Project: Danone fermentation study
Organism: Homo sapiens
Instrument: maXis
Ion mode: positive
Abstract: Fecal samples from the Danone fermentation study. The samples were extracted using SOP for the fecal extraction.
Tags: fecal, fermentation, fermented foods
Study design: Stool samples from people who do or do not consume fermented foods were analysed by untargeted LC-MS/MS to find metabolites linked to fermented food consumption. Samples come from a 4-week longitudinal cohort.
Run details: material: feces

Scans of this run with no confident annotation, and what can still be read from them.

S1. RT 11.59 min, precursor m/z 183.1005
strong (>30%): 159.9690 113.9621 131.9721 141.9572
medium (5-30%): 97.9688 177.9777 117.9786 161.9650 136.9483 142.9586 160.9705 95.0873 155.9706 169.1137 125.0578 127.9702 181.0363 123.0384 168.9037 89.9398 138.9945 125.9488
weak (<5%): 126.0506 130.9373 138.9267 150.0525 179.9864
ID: Reads as inorganic or metal-containing ion.

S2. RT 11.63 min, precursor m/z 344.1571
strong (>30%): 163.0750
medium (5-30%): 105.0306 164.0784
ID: Tentatively Di(propylene glycol) dibenzoate, CC(COCC(C)OC(=O)c1ccccc1)OC(=O)c1ccccc1 (C20H22O5, [M+H]+). Likely class: Benzene and substituted derivatives. What was isolated is the M+1 isotope of that ion.

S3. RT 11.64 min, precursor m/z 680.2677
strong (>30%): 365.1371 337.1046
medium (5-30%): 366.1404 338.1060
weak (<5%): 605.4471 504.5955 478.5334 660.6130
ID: Tentative formulas, best first: C34H43NNaO12+ 0.10. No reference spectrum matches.

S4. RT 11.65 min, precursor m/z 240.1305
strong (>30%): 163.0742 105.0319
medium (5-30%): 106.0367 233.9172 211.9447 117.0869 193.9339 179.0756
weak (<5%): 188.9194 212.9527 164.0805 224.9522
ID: Likely formula C13H18O4 ([M+H]+, ion C13H19O4+). Likely class: Benzene and substituted derivatives. What was isolated is the M+1 isotope of that ion.

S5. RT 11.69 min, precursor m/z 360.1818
strong (>30%): 163.0756 [C10H11O2+]
medium (5-30%): 105.0317 164.0787
ID: Tentative composition C20H26NO5+. A better scan would help confirm this.

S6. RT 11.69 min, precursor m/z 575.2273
strong (>30%): 337.1035 [C18H18NaO5+] 365.1368 [C22H21O5+] 261.1061
medium (5-30%): 366.1429 338.1075 262.1161 [C13H19NaO4+•] 510.8799 462.8897 297.0519 340.1248 364.1393 365.7363 529.3566 268.8983 478.0071 557.7402 455.9767 528.9933 151.0666 404.9655 406.9557 417.3800 149.0561 [C7H10NaO2+] 321.2175 [C21H30NaO+] 216.0509 339.1103 365.2389 367.0627 456.7991 493.8073 283.2146 413.8687 485.9930
weak (<5%): 352.8098 408.8453 481.0166
ID: Tentative composition C31H36NaO9+. A better scan would help confirm this.

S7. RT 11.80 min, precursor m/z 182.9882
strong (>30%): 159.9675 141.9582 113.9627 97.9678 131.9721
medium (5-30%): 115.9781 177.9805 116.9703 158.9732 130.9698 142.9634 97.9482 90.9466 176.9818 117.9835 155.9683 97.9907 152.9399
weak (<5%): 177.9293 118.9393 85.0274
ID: Reads as inorganic or metal-containing ion.

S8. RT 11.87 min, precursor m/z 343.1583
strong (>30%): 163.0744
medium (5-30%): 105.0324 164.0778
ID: Tentative formulas, best first: C13H27O10+ 0.27. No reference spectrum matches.

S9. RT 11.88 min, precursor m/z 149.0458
strong (>30%): 105.0325 [C5H3N3+•]
medium (5-30%): 77.0353
weak (<5%): 106.0415
ID: Likely formula C6H4N4O ([M+H]+, ion C6H5N4O+). A better scan would help confirm this.

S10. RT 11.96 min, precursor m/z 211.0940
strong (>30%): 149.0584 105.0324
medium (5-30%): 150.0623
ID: Tentative composition C9H16NaO4+. A better scan would help confirm this.

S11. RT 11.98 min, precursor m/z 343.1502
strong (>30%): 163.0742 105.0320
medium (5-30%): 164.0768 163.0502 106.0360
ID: No formula scored well. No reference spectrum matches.

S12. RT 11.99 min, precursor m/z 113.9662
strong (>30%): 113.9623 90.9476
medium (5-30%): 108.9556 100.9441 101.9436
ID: Reads as inorganic or metal-containing ion. A better scan would help confirm this.

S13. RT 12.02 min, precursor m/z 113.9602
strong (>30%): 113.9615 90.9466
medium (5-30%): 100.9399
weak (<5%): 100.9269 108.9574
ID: Reads as inorganic or metal-containing ion. A better scan would help confirm this.

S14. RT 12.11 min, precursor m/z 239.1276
strong (>30%): 163.0741 [C10H11O2+ (loss of C3H8O2)] 105.0322 [C7H5O+]
medium (5-30%): 164.0803 117.0905 [C6H13O2+] 214.9370 211.9435 154.9430 193.9327 215.0401 215.9042 188.9278 215.9356 125.0932 204.0530 206.9164 209.9475 107.0403 113.0143 212.9799 217.9334 213.9432 99.0770 106.0391 142.9758 198.9045
weak (<5%): 217.0169 162.1342 165.0150 196.9556
ID: Likely formula C13H18O4 ([M+H]+, ion C13H19O4+). Likely class: Benzene and substituted derivatives.
Chance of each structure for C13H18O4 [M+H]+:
1-(2-hydroxypropoxy)propan-2-yl benzoate, CC(O)COCC(C)OC(=O)c1ccccc1, p=38%
1-(1-hydroxypropan-2-yloxy)propan-2-yl benzoate, CC(CO)OCC(C)OC(=O)c1ccccc1, p=10%
not listed, p=52%

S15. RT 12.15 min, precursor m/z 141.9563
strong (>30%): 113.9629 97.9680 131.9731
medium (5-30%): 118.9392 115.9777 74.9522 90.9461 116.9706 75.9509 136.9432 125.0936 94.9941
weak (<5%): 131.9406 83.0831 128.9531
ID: Reads as inorganic or metal-containing ion.
